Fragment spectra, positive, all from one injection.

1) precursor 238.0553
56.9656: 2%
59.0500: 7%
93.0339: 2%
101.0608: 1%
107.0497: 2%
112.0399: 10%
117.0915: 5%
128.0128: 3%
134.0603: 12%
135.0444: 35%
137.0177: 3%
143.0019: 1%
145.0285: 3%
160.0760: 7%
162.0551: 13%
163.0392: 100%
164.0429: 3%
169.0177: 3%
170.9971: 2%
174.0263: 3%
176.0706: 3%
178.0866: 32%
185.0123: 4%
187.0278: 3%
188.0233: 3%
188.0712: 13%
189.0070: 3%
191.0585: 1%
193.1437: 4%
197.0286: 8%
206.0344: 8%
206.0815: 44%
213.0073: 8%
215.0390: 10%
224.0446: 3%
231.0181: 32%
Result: Reads as calcium adduct ion (CaC7H18O4S+). Estimated probability 0.51. RT 384 s.

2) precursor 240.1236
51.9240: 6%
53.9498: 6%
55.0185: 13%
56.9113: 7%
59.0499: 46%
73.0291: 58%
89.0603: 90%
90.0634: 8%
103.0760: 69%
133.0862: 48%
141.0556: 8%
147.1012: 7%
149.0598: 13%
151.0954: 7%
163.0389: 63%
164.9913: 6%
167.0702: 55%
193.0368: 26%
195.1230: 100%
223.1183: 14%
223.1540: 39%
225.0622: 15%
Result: Precursor loses C3H9NO2 to 149.0598. Small ions: 133.0862 C6H13O3+, 103.0760 C5H11O2+, 89.0603 C4H9O2+. Commonly read as 133.0862 (polyethylene glycol unit), 89.0603 (polyethylene glycol unit), though other structures fit. RT 388 s.

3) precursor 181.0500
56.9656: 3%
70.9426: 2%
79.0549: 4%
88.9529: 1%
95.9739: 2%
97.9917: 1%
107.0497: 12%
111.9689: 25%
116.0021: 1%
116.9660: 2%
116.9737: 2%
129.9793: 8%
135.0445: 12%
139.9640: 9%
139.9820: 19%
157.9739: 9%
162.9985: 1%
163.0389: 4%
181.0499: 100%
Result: Best ion formula, uncertain: C9H9O4+. RT 402 s.

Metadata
Species: Piper betle
Acquired on: Q Exactive
This injection: material: leaf
Project: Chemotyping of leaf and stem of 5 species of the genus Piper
